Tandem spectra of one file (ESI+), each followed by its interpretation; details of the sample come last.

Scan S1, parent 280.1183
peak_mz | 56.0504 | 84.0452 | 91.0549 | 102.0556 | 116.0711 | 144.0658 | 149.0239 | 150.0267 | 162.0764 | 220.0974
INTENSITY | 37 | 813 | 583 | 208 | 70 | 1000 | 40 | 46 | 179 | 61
ann | - | C4H6NO+ | C7H7+ | C4H8NO2+ | C5H10NO2+ | C6H10NO3+ | C8H5O3+ | - | C6H12NO4+ | C12H14NO3+ loss of C2H4O2
Assignment: [M+H]+ of C14H17NO5; a weak lead is 5-methoxy-5-oxo-4-[(2-phenylacetyl)amino]pentanoic acid, COC(=O)C(CCC(=O)O)NC(=O)Cc1ccccc1 or something close to it. Confidence 0.50. Energy setting: 27.5.
Candidates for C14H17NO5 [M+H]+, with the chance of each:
- 5-methoxy-5-oxo-4-[(2-phenylacetyl)amino]pentanoic acid, COC(=O)C(CCC(=O)O)NC(=O)Cc1ccccc1, p=39%
- other, p=61%

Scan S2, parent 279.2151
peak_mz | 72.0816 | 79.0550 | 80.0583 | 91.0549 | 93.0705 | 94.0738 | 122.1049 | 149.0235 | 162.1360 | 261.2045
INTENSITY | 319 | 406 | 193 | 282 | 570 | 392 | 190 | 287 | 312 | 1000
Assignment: Neutral losses: H2O to 261.2045. Small ions: 93.0705 C7H9+, 91.0549 C7H7+, 79.0550 C6H7+. No confident formula. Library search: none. Energy setting: 27.5.

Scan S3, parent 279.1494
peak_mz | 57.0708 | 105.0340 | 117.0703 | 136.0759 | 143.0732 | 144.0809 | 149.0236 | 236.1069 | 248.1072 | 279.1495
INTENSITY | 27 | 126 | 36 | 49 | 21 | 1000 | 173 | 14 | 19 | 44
ann | - | C7H5O+ | - | C8H10NO+ | - | C10H10N+ | - | - | - | precursor
Assignment: Tentatively N-[2-(1H-indol-3-yl)ethyl]-N-methylbenzamide, CN(CCc1c[nH]c2ccccc12)C(=O)c1ccccc1 (C18H18N2O, [M+H]+). Confidence 0.67. Energy setting: 27.5.
Candidates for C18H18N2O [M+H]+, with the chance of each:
- N-[2-(1H-indol-3-yl)ethyl]-N-methylbenzamide, CN(CCc1c[nH]c2ccccc12)C(=O)c1ccccc1, p=67%
- other, p=33%

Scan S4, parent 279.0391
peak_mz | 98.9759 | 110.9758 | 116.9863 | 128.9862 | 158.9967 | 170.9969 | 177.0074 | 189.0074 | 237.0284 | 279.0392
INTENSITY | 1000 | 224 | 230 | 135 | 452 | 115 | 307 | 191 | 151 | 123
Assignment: Reads as calcium adduct ion (CaC8H15O8+). Confidence 0.93. Energy setting: 27.5.

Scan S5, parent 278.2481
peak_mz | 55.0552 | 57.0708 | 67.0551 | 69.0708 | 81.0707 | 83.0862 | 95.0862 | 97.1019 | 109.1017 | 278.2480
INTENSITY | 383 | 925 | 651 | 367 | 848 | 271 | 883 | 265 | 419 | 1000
ann | C4H7+ | C4H9+ | C5H7+ | C5H9+ | C6H9+ | C6H11+ | C7H11+ | C7H13+ | C8H13+ | precursor
Assignment: Tentatively the lipid FA 18:3 amide (C18H31NO, [M+H]+). Confidence 0.68. Energy setting: 27.5.

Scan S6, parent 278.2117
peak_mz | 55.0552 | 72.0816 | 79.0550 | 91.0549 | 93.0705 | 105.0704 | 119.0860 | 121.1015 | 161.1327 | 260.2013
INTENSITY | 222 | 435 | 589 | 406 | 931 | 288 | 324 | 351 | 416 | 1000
ann | C4H7+ | C4H10N+ | C6H7+ | C7H7+ | C7H9+ | C8H9+ | C9H11+ | C9H13+ | C12H17+ | C17H26NO+ loss of H2O
Assignment: [M+H]+ of C17H27NO2; a weak lead is N-(2-hydroxy-2-methylpropyl)trideca-2,6,8,10-tetraenamide, CCC=CC=CC=CCCC=CC(=O)NCC(C)(C)O or something close to it. Confidence 0.65. Energy setting: 27.5.
Candidates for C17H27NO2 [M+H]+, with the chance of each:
- N-(2-hydroxy-2-methylpropyl)trideca-2,6,8,10-tetraenamide, CCC=CC=CC=CCCC=CC(=O)NCC(C)(C)O, p=65%
- other, p=35%

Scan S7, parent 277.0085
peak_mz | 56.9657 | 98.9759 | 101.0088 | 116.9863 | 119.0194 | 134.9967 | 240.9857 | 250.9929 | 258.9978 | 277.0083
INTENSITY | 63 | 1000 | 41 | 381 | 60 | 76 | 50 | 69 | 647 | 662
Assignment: Reads as calcium adduct ion (CaC4H13O11+). Confidence 0.66. Energy setting: 27.5.

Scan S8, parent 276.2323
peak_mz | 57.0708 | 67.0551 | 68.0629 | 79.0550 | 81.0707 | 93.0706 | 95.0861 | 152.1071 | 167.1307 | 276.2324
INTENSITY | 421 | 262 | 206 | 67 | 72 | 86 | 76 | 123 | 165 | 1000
ann | C4H9+ | C5H7+ | - | C6H7+ | C6H9+ | C7H9+ | C7H11+ | C9H14NO+ | - | precursor
Assignment: C18H30NO+; most likely C18H29NO as [M+H]+. No structure assigned. Confidence 0.93. Energy setting: 27.5.

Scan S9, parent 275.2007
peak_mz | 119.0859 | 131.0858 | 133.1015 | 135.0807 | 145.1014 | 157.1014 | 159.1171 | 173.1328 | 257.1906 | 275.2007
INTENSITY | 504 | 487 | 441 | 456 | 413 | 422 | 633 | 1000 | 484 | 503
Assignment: Neutral losses: H2O to 257.1906. Small ions: 173.1328 C13H17+, 159.1171 C12H15+, 157.1014 C12H13+, 145.1014 C11H13+, 135.0807 C9H11O+, 133.1015 C10H13+, 131.0858 C10H11+, 119.0859 C9H11+. No confident formula. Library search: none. Energy setting: 27.5.

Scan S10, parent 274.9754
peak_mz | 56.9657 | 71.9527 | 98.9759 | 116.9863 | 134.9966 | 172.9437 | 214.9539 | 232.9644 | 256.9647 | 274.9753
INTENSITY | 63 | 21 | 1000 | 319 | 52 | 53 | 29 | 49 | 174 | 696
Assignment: Reads as inorganic or metal-containing ion. Confidence 0.80. Energy setting: 27.5.

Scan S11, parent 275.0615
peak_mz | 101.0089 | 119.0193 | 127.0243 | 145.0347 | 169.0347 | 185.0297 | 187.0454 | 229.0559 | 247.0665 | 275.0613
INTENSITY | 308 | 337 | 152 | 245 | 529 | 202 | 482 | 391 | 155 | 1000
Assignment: Neutral losses: CO to 247.0665, CH2O2 to 229.0559. No confident formula. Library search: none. Energy setting: 27.5.

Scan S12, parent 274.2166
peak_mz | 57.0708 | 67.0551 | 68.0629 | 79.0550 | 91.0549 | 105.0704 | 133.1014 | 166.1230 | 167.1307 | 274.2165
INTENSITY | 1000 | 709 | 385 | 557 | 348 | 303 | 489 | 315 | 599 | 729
ann | C4H9+ | C5H7+ | - | C6H7+ | C7H7+ | C8H9+ | C10H13+ | C10H16NO+ | - | precursor
Assignment: Tentatively the lipid FA 14:5 amide of isobutylamine (C18H27NO, [M+H]+). Confidence 0.69. Energy setting: 27.5.

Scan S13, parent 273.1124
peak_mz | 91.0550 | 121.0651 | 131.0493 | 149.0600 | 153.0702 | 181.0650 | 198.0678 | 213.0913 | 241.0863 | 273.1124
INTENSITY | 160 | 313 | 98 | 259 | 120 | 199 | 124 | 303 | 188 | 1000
ann | C7H7+ | C8H9O+ | C9H7O+ | C9H9O2+ | C12H9+ | C13H9O+ loss of C3H8O3 | C13H10O2+• | C14H13O2+ loss of C2H4O2 | C15H13O3+ loss of CH4O | precursor
Assignment: C16H17O4+; most likely C16H16O4 as [M+H]+. No structure assigned. Class: Stilbenes. Confidence 0.90. Energy setting: 27.5.

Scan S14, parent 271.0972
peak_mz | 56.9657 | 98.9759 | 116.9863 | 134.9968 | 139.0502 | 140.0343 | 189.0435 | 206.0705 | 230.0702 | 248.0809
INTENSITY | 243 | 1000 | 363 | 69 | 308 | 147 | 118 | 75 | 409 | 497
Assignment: Reads as calcium adduct ion (CaC10H19N2O4+). Confidence 0.52. Energy setting: 27.5.

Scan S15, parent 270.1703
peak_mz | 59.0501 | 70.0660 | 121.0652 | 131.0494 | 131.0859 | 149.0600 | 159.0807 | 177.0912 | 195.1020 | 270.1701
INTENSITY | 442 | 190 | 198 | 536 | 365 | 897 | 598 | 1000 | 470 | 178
ann | C3H7O+ | C4H8N+ | C8H9O+ | C9H7O+ | C10H11+ | - | C11H11O+ | C11H13O2+ loss of C3H11NO2 | C11H15O3+ loss of C3H9NO | precursor
Assignment: Ion formula probably C14H24NO4+. Confidence 0.88. Energy setting: 27.5.

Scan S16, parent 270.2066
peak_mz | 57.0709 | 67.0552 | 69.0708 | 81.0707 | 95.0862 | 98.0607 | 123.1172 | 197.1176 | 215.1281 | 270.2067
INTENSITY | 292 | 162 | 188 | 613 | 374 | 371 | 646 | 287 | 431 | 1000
ann | C4H9+ | C5H7+ | C5H9+ | C6H9+ | C7H11+ | C5H8NO+ | C9H15+ | C11H17O3+ loss of C4H11N | - | precursor
Assignment: C15H28NO3+; most likely C15H27NO3 as [M+H]+. No structure assigned. Confidence 0.84. Energy setting: 27.5.

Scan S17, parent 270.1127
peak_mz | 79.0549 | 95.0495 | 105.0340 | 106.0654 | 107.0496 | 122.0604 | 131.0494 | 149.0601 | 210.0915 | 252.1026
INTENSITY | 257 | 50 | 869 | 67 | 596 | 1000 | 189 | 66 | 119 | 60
ann | C6H7+ from *c1ccccc1 | C6H7O+ | C7H5O+ benzoyl | C7H8N+ | C7H7O+ from *C(=O)c1ccccc1 | C7H8NO+ from *NC(=O)c1ccccc1 | C9H7O+ | C9H9O2+ from *C(CC(=O)O)c1ccccc1 | C14H12NO+ from *C(NC(=O)c1ccccc1)c1ccccc1 | C16H14NO2+ loss of H2O
Assignment: [M+H]+ of C16H15NO3, probably 3-benzamido-3-phenylpropanoic acid, O=C(O)CC(NC(=O)c1ccccc1)c1ccccc1. Confidence 0.80. Energy setting: 27.5.
Candidates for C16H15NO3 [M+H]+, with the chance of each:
- 3-benzamido-3-phenylpropanoic acid, O=C(O)CC(NC(=O)c1ccccc1)c1ccccc1, p=80%
- other, p=20%

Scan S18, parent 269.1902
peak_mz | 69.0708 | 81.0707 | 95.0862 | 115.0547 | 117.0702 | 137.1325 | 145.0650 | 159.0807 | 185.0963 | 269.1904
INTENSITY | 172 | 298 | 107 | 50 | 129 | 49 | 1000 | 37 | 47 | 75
ann | C5H9+ | C6H9+ | C7H11+ | C9H7+ | C9H9+ | C10H17+ | C10H9O+ | - | C13H13O+ loss of C6H12 | precursor
Assignment: C19H25O+; most likely C19H24O as [M+H]+. No structure assigned. Confidence 0.83. Energy setting: 27.5.

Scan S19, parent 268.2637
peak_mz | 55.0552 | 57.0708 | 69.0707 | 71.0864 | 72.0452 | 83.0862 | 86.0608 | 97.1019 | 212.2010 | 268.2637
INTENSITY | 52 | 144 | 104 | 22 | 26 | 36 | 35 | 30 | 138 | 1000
ann | C4H7+ | C4H9+ | C5H9+ | C5H11+ | C3H6NO+ | C6H11+ | C4H8NO+ | C7H13+ | C13H26NO+ loss of C4H8 | precursor
Assignment: Tentatively the lipid FA 13:1 amide of isobutylamine (C17H33NO, [M+H]+). Confidence 0.66. Energy setting: 27.5.

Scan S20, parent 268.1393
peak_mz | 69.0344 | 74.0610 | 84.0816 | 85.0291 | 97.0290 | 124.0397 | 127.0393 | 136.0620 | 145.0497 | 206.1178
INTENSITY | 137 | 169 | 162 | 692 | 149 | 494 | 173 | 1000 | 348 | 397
ann | C4H5O+ | C3H8NO+ | C5H10N+ | C4H5O2+ | C5H5O2+ | C6H6NO2+ | C6H7O3+ | - | C6H9O4+ | -
Assignment: Ion formula probably C10H22NO7+. Confidence 0.57. Energy setting: 27.5.

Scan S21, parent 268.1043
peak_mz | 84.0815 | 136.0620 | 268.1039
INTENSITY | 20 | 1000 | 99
ann | - | C5H6N5+ protonated adenine | precursor
Assignment: [M+H]+ of C10H13N5O4, probably Adenosine, Nc1ncnc2c1ncn2C1OC(CO)C(O)C1O. Confidence 0.73. Energy setting: 27.5.
Candidates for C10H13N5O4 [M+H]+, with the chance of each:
- Adenosine, Nc1ncnc2c1ncn2C1OC(CO)C(O)C1O, p=73%
- other, p=27%

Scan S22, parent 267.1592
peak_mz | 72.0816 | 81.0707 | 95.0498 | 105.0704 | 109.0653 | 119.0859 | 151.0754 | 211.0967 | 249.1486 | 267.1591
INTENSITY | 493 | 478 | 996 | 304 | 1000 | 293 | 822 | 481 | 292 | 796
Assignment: Neutral losses: H2O to 249.1486, C4H8 to 211.0967. Small ions: 119.0859 C9H11+, 109.0653 C7H9O+, 105.0704 C8H9+, 95.0498 C6H7O+. No confident formula. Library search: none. Energy setting: 27.5.

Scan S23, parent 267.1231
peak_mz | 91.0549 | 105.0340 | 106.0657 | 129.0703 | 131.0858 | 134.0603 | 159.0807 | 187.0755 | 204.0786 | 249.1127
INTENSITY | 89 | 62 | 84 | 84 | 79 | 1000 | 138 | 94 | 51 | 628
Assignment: Ion formula probably C14H19O5+. Much of the strong signal is not assigned to this ion. Energy setting: 27.5.

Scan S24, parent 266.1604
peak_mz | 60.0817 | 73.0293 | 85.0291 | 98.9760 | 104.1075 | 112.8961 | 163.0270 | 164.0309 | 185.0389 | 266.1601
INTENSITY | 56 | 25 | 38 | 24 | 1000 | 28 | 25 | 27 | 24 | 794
ann | C3H10N+ | - | - | - | C5H14NO+ | - | - | - | - | precursor
Assignment: [M]+ of C11H24NO6; a weak lead is C[N+](C)(C)CCOC1OC(CO)C(O)C(O)C1O or something close to it. Confidence 0.51. Energy setting: 27.5.
Candidates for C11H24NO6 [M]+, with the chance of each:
- C[N+](C)(C)CCOC1OC(CO)C(O)C(O)C1O, p=51%
- C[N+](C)(C)CCOCC1OC(O)C(O)C(O)C1O, p=7%
- other, p=42%

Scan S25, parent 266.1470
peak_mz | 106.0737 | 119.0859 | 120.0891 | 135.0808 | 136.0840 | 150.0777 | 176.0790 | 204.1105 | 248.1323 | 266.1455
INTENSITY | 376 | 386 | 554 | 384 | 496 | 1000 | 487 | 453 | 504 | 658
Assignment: Neutral losses: C6H10O4 to 120.0891. No confident formula. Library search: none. Energy setting: 27.5.

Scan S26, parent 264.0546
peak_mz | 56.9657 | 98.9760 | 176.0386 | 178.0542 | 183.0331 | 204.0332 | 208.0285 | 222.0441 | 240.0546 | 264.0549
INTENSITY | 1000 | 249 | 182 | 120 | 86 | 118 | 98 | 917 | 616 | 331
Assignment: Reads as calcium adduct ion (CaC11H14NO4+). Confidence 0.88. Energy setting: 27.5.

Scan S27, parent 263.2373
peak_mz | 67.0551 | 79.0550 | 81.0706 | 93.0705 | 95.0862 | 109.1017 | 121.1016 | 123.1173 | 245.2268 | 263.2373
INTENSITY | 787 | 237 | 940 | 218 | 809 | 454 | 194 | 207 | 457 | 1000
ann | C5H7+ | C6H7+ | C6H9+ | C7H9+ | C7H11+ | C8H13+ | C9H13+ | C9H15+ | C18H29+ loss of H2O | precursor
Assignment: The ion is C18H31O+. Class: Fatty Acyls. Confidence 1.00. Energy setting: 27.5.

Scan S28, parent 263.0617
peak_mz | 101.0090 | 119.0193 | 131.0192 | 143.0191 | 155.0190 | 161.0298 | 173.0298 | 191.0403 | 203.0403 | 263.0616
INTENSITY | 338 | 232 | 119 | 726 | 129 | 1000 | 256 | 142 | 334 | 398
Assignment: Neutral losses: C2H4O2 to 203.0403, C5H8O4 to 131.0192, C6H10O5 to 101.0090. No confident formula. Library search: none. Energy setting: 27.5.

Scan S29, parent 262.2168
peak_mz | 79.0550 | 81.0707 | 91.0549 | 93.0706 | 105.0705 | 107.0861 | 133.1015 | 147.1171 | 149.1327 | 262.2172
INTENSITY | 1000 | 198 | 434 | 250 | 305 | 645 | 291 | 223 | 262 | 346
ann | C6H7+ | C6H9+ | C7H7+ | C7H9+ | C8H9+ | C8H11+ | C10H13+ | C11H15+ | C11H17+ | precursor
Assignment: Tentatively the lipid FA 12:4 amide of 2-methylbutylamine (C17H27NO, [M+H]+). Confidence 0.91. Energy setting: 27.5.

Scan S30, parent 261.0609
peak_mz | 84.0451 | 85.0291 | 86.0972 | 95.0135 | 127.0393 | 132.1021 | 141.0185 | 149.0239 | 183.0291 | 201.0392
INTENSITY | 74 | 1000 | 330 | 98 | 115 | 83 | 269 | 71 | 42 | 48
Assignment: Neutral losses: C6H8O6 to 85.0291. Small ions: 141.0185 C6H5O4+, 127.0393 C6H7O3+, 95.0135 C5H3O2+, 85.0291 C4H5O2+, 84.0451 C4H6NO+. No confident formula. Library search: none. Energy setting: 27.5.

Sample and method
Organism listed for the study: Zanthoxylum armatum
Mass spectrometer: Q Exactive
Dataset: Reference metabolome of Zanthoxylum armatum, several tissues, redundant spectra removed
